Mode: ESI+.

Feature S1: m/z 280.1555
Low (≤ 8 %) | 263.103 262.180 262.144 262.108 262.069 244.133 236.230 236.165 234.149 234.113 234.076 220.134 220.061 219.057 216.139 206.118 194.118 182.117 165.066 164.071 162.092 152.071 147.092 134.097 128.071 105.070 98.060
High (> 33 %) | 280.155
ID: Ion formula probably C15H22NO4+. Retention time: 112 s.
Assigned peaks: 98.060: C5H8NO+ | 105.070: C8H9+ | 128.071: C6H10NO2+ | 134.097: C9H12N+ | 152.071: C8H10NO2+ | 162.092: C10H12NO+ | 164.071: C9H10NO2+ | 182.117: C10H16NO2+ | 194.118: C11H16NO2+ | 206.118: C12H16NO2+ | 216.139: C14H18NO+ | 220.134: C13H18NO2+ | 234.113: C13H16NO3+ | 234.149: C14H20NO2+ | 236.165: C14H22NO2+ | 244.133: C15H18NO2+ | 262.144: C15H20NO3+ | 280.155: precursor

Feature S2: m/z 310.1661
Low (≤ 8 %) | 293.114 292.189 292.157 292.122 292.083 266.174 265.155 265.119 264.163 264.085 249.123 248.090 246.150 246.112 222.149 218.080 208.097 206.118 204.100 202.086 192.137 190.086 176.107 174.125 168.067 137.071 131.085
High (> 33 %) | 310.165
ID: Precursor loses H2O to 292.157, CH2O2 + H2O to 246.150. By mass alone: 137.071 C7H9N2O+. Retention time: 112 s.

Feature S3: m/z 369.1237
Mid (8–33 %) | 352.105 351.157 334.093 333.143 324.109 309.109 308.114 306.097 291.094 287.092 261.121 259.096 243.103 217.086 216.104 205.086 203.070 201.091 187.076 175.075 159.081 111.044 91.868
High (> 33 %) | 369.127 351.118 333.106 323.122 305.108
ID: Reads as metal adduct ion. Retention time: 113 s.

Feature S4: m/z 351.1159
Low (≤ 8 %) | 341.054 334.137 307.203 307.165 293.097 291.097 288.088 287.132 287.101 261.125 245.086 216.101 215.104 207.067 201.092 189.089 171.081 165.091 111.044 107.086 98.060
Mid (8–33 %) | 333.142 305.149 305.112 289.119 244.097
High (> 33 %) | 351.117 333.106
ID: Precursor loses H2O to 333.106, CH2O2 + H2O to 287.101. By mass alone: 165.091 C10H13O2+, 107.086 C8H11+, 98.060 C5H8NO+. Retention time: 113 s.

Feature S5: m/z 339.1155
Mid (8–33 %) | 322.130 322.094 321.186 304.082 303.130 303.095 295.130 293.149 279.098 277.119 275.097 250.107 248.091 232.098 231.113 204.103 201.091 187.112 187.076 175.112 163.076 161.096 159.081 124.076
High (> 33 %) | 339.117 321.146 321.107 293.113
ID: Precursor loses 2 H2O to 303.095. By mass alone: 124.076 C7H10NO+. Retention time: 115 s.

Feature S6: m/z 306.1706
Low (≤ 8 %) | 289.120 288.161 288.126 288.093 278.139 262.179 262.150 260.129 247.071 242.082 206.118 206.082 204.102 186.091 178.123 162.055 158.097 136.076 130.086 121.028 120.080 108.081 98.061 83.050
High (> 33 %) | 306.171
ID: Ion formula probably C17H24NO4+. This scan alone may not settle the call. Retention time: 116 s.
Assigned peaks: 83.050: C5H7O+ | 98.061: C5H8NO+ | 108.081: C7H10N+ | 120.080: C8H10N+ | 121.028: C7H5O2+ | 130.086: C6H12NO2+ | 136.076: C8H10NO+ | 158.097: C11H12N+ | 162.055: C9H8NO2+ | 178.123: C11H16NO+ | 186.091: C12H12NO+ | 204.102: C12H14NO2+ | 206.082: C11H12NO3+ | 206.118: C12H16NO2+ | 260.129: C15H18NO3+ | 262.179: C16H24NO2+ | 278.139: C15H20NO4+ | 306.171: precursor
Candidates for C17H23NO4 [M+H]+, with the chance of each: COC1CC=C2CCN3CCCC4(O)COC(=O)C=C4C23C1 (10%) | other (90%)

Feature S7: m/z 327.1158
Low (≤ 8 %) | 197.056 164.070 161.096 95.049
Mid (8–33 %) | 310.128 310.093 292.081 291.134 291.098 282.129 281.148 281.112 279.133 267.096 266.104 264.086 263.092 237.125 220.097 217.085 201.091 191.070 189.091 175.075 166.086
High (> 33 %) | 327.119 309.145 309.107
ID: By mass alone: 95.049 C6H7O+. Retention time: 117 s.

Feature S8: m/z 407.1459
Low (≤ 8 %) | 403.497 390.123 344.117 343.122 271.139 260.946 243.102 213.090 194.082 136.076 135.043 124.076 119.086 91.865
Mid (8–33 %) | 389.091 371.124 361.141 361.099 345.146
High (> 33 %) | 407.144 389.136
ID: Precursor loses H2O to 389.136, CH2O2 to 361.141. By mass alone: 136.076 C8H10NO+, 124.076 C7H10NO+. Retention time: 118 s.

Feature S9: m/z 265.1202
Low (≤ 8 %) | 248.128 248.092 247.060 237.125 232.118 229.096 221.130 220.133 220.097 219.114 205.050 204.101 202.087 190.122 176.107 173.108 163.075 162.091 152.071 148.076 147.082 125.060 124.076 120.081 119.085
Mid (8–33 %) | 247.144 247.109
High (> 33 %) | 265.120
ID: Precursor loses CO to 237.125, CO2 to 221.130, CH2O2 to 219.114. By mass alone: 173.108 C11H13N2+, 152.071 C8H10NO2+, 125.060 C7H9O2+, 124.076 C7H10NO+, 120.081 C8H10N+, 119.085 C9H11+. Retention time: 118 s.

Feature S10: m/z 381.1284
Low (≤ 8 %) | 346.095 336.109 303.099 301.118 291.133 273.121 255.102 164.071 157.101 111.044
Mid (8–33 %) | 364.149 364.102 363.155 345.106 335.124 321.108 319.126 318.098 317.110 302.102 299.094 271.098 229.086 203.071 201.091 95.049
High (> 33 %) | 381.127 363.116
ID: Precursor loses NH3 to 364.102, CH2O2 to 335.124, C2H4O2 to 321.108. By mass alone: 157.101 C12H13+, 111.044 C6H7O2+, 95.049 C6H7O+. Retention time: 119 s.

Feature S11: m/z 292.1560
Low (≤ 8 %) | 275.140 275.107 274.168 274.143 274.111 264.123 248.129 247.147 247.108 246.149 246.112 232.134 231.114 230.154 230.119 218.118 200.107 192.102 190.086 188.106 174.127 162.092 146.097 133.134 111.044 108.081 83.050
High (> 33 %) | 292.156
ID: Precursor loses C2H4O2 to 232.134. By mass alone: 174.127 C12H16N+, 146.097 C10H12N+, 111.044 C6H7O2+, 108.081 C7H10N+, 83.050 C5H7O+. Retention time: 119 s.

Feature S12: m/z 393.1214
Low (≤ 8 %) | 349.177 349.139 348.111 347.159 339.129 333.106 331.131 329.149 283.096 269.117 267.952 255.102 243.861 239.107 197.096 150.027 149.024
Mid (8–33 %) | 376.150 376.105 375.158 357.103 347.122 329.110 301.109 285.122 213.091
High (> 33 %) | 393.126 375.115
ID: Unassigned. Retention time: 120 s.

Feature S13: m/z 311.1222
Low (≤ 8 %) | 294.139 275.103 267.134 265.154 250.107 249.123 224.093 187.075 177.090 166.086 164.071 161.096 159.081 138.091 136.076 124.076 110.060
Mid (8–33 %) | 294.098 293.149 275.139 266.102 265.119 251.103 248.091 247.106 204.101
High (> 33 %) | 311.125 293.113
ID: C14H19N2O6+; most likely C14H18N2O6 as [M+H]+. No structure assigned. Retention time: 121 s.
Assigned peaks: 110.060: C6H8NO+ | 124.076: C7H10NO+ | 136.076: C8H10NO+ | 138.091: C8H12NO+ | 159.081: C11H11O+ | 161.096: C11H13O+ | 164.071: C9H10NO2+ | 166.086: C9H12NO2+ | 187.075: C12H11O2+ | 204.101: C12H14NO2+ | 224.093: C11H14NO4+ | 248.091: C13H14NO4+ | 249.123: C13H17N2O3+ | 250.107: C13H16NO4+ | 251.103: C12H15N2O4+ | 265.119: C13H17N2O4+ | 266.102: C13H16NO5+ | 267.134: C13H19N2O4+ | 275.103: C14H15N2O4+ | 293.113: C14H17N2O5+ | 294.098: C14H16NO6+ | 311.125: precursor

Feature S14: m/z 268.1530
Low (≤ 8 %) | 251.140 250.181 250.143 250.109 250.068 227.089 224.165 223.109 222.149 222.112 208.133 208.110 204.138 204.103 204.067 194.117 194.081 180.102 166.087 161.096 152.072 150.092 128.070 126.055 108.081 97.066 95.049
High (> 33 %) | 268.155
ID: C14H22NO4+; most likely C14H21NO4 as [M+H]+. No structure assigned. Retention time: 122 s.
Assigned peaks: 95.049: C6H7O+ | 97.066: C6H9O+ | 108.081: C7H10N+ | 126.055: C6H8NO2+ | 128.070: C6H10NO2+ | 150.092: C9H12NO+ | 161.096: C11H13O+ | 166.087: C9H12NO2+ | 180.102: C10H14NO2+ | 194.081: C10H12NO3+ | 194.117: C11H16NO2+ | 204.138: C13H18NO+ | 208.110: C12H16O3+• | 208.133: C12H18NO2+ | 222.112: C12H16NO3+ | 222.149: C13H20NO2+ | 224.165: C13H22NO2+ | 250.143: C14H20NO3+ | 268.155: precursor

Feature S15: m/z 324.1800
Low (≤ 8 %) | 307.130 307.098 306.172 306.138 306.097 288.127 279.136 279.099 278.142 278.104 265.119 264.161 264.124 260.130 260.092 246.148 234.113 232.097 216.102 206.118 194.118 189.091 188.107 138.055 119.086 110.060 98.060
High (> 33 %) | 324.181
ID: Ion formula probably C17H26NO5+. This ion alone may not settle the call. Retention time: 123 s.

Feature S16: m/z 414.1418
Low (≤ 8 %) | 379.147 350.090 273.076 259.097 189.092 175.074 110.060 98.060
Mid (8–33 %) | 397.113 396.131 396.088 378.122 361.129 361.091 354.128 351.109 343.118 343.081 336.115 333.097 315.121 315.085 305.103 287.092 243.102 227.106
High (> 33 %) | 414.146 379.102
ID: Precursor loses H2O to 396.131, 2 H2O to 378.122. By mass alone: 110.060 C6H8NO+, 98.060 C5H8NO+. Retention time: 124 s.

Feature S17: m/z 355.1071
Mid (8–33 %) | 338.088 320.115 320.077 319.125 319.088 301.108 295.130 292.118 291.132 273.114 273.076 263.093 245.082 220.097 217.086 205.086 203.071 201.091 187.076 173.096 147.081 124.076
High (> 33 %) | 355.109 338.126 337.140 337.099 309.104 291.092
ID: Precursor loses CH2O2 + H2O to 291.092. By mass alone: 124.076 C7H10NO+. Retention time: 127 s.

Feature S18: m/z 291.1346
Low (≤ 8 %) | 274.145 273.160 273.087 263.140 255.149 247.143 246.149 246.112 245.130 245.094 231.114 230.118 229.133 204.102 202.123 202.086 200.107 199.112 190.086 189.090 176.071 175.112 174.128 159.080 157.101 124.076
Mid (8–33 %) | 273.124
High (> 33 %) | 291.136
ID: Precursor loses H2O to 273.124, CO to 263.140, CH2O2 to 245.130, C2H4O2 to 231.114. By mass alone: 174.128 C12H16N+, 157.101 C12H13+, 124.076 C7H10NO+. Retention time: 129 s.

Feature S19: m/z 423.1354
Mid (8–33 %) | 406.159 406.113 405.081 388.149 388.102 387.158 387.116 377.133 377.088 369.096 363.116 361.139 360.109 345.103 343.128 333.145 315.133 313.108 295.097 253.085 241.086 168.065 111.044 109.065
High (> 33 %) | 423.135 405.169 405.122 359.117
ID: Ion formula probably C23H20FN2O5+. This scan alone may not settle the call. Retention time: 130 s.

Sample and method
Source given for the study: environmental samples
MS platform: Q Exactive
Method: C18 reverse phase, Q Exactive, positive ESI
Extract: solid phase extraction (PPL), methanol
Material: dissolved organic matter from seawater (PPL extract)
Title: Lab ETNP 2017 and 2018
Keywords: DOM, marine metabolomes
MassIVE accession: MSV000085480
